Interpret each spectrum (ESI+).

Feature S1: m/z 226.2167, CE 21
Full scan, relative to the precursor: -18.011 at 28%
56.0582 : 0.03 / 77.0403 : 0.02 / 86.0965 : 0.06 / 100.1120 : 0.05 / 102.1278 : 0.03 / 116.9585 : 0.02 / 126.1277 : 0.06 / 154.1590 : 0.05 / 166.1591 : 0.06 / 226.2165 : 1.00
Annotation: Best ion formula, uncertain: C14H28NO+. Elutes at 19.3 min.
Peak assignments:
  86.0965 = C5H12N+ (loss of C9H16O)
  100.1120 = C6H14N+ (loss of C8H14O)
  102.1278 = C6H16N+ (loss of C8H12O)
  126.1277 = C8H16N+ (loss of C6H12O)
  154.1590 = C10H20N+ (loss of C4H8O)
  166.1591 = C11H20N+ (loss of C3H8O)
  226.2165 = C14H28NO+ precursor

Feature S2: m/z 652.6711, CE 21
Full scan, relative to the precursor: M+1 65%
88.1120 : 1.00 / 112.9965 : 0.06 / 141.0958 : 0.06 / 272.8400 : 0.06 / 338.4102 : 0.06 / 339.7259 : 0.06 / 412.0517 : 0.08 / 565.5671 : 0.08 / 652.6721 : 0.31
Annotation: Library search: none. Tentative formulas, best first: C41H86N3O2+, score 0.13. Elutes at 19.3 min.

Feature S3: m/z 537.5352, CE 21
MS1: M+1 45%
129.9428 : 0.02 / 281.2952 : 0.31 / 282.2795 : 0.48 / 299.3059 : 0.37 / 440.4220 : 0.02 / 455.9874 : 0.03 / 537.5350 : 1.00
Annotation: Likely N-[2-(hexadecanoylamino)ethyl]hexadecanamide, CCCCCCCCCCCCCCCC(=O)NCCNC(=O)CCCCCCCCCCCCCCC or a close isomer (C34H68N2O2, [M+H]+). Elutes at 19.3 min.
Peak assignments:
  281.2952 = C18H37N2+
  282.2795 = C18H36NO+
  299.3059 = C18H39N2O+
  537.5350 = C34H69N2O2+ precursor
Chance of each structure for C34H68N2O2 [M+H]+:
  N-[2-(hexadecanoylamino)ethyl]hexadecanamide, CCCCCCCCCCCCCCCC(=O)NCCNC(=O)CCCCCCCCCCCCCCC 72%
  2-hexyl-N-[2-(2-hexyldecanoylamino)ethyl]decanamide, CCCCCCCCC(CCCCCC)C(=O)NCCNC(=O)C(CCCCCC)CCCCCCCC 4%
  not listed 24%

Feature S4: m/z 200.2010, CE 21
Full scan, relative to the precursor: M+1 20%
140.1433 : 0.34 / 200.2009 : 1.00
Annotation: Likely formula C12H25NO ([M+H]+, ion C12H26NO+). Elutes at 19.2 min.
Peak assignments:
  140.1433 = C9H18N+ (loss of C3H8O)
  200.2009 = C12H26NO+ precursor

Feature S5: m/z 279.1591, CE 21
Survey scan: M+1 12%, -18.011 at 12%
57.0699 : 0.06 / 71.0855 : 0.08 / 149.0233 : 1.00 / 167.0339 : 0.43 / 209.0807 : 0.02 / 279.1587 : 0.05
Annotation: Tentatively MEHP, CCCCC(CC)COC(=O)c1ccccc1C(=O)O (C16H22O4, [M+H]+). Likely class: Benzene and substituted derivatives. Elutes at 19.3 min.
Peak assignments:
  57.0699 = C4H9+
  71.0855 = C5H11+
  149.0233 = C8H5O3+ (loss of C8H18O)
  167.0339 = C8H7O4+ (loss of C8H16)
  279.1587 = C16H23O4+ precursor
Chance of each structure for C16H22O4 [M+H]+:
  MEHP, CCCCC(CC)COC(=O)c1ccccc1C(=O)O 67%
  Octyl hydrogen phthalate, CCCCCCCCOC(=O)c1ccccc1C(=O)O 4%
  not listed 29%

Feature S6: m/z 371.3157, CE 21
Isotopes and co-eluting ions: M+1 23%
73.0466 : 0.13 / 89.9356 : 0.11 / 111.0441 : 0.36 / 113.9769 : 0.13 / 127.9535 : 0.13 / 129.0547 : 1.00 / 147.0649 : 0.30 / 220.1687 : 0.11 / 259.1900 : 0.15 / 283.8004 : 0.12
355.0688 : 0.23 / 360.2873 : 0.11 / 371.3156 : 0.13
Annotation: Tentatively Di(2-ethylhexyl) adipate, CCCCC(CC)COC(=O)CCCCC(=O)OCC(CC)CCCC (C22H42O4, [M+H]+). A better scan would help confirm this. Elutes at 19.3 min.
Peak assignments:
  111.0441 = C6H7O2+
  129.0547 = C6H9O3+
  147.0649 = C6H11O4+
  259.1900 = C14H27O4+ (loss of C8H16)
  371.3156 = C22H43O4+ precursor
Chance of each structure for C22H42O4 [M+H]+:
  Di(2-ethylhexyl) adipate, CCCCC(CC)COC(=O)CCCCC(=O)OCC(CC)CCCC 53%
  Dioctyl adipate, CCCCCCCCOC(=O)CCCCC(=O)OCCCCCCCC 11%
  bis(6-methylheptyl) hexanedioate, CC(C)CCCCCOC(=O)CCCCC(=O)OCCCCCC(C)C 4%
  not listed 32%

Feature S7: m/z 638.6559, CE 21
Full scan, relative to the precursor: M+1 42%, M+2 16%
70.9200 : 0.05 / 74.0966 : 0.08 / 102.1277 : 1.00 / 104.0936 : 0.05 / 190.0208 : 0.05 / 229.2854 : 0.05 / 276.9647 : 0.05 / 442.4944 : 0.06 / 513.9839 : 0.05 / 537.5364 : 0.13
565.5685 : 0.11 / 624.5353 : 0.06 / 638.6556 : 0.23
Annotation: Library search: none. Tentative formulas, best first: C40H84N3O2+, score 0.23. Elutes at 19.3 min.

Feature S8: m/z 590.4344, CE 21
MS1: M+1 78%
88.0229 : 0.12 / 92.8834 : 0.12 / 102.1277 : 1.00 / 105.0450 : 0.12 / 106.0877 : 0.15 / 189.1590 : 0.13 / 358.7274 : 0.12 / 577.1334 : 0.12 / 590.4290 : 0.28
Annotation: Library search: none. No confident formula. Elutes at 19.3 min.

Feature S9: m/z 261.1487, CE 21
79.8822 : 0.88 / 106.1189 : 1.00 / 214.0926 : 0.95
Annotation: The ion is C16H21O3+. A better scan would help confirm this. Elutes at 19.3 min.

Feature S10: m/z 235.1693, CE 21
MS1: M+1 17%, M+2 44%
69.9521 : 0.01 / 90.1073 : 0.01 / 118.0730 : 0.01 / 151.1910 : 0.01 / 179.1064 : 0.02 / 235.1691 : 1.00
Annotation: Best ion formula, uncertain: C15H23O2+. Elutes at 19.2 min.

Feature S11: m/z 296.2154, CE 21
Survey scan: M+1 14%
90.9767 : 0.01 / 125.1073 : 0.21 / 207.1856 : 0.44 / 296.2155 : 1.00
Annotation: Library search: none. Tentative formulas, best first: C16H30N3S+, score 0.77. Under C16H30N3S+: fragment formulas: 207.1856 C13H23N2+, 125.1073 C7H13N2+. Elutes at 19.3 min.

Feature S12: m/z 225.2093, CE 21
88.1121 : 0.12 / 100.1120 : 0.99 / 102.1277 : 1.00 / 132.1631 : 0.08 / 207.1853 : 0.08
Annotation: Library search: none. No confident formula. The spectrum may be mixed. Elutes at 19.3 min.

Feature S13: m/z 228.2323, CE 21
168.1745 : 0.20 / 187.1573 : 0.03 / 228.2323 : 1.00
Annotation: The ion is C14H30NO+. A better scan would help confirm this. Elutes at 19.3 min.
Peak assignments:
  168.1745 = C11H22N+ (loss of C3H8O)
  228.2323 = C14H30NO+ precursor

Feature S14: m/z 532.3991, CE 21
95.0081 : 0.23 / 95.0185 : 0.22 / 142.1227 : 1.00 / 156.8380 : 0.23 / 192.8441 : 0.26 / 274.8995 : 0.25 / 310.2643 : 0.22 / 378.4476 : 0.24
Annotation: Best ion formula, uncertain: C32H54NO5+. A better scan would help confirm this. Some main peaks are unassigned, so the spectrum may be mixed. The spectrum may be mixed. Elutes at 19.2 min.

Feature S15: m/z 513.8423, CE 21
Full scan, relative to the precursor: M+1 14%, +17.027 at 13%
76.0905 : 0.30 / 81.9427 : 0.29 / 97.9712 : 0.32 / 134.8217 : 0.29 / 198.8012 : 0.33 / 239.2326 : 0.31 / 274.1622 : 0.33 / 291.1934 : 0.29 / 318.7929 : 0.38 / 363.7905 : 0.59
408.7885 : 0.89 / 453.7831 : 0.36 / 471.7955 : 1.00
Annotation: Likely inorganic or metal-containing ion. Elutes at 19.3 min.

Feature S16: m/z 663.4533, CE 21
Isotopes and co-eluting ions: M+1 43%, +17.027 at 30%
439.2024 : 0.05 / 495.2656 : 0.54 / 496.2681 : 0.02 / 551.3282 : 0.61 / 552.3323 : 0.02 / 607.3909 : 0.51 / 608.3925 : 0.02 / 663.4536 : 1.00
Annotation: [M+H]+ of C42H63O4P, probably Tris(2,4-di-tert-butylphenyl)phosphate, CC(C)(C)c1ccc(OP(=O)(Oc2ccc(C(C)(C)C)cc2C(C)(C)C)Oc2ccc(C(C)(C)C)cc2C(C)(C)C)c(C(C)(C)C)c1. Elutes at 19.2 min.
Peak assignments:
  439.2024 = C26H32O4P+
  495.2656 = C30H40O4P+ (loss of C12H24)
  551.3282 = C34H48O4P+ (loss of C8H16)
  607.3909 = C38H56O4P+ (loss of C4H8)
  663.4536 = C42H64O4P+ precursor
Chance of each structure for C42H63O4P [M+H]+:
  Tris(2,4-di-tert-butylphenyl)phosphate, CC(C)(C)c1ccc(OP(=O)(Oc2ccc(C(C)(C)C)cc2C(C)(C)C)Oc2ccc(C(C)(C)C)cc2C(C)(C)C)c(C(C)(C)C)c1 81%
  not listed 19%

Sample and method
Organism: Homo sapiens; human cytomegalovirus
Acquired on: Thermo Orbitrap Exploris 240
Study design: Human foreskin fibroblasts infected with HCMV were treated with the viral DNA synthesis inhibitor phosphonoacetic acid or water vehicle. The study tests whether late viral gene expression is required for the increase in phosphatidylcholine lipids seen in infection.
Preparation in this study: Cells scraped in cold 50% methanol, two chloroform extractions, dried under nitrogen, resuspended in chloroform:methanol:isopropanol 1:1:1. Reversed-phase Kinetex C18 LC, Orbitrap Exploris 240, positive mode.
Run details: strain: primary human foreskin fibroblasts (HFF); material: cultured primary fibroblast cells; treatment: HCMV infection with phosphonoacetic acid; method: positive mode, reversed phase C18; dose: 100 ug/mL; time: 72 hours post infection
Study: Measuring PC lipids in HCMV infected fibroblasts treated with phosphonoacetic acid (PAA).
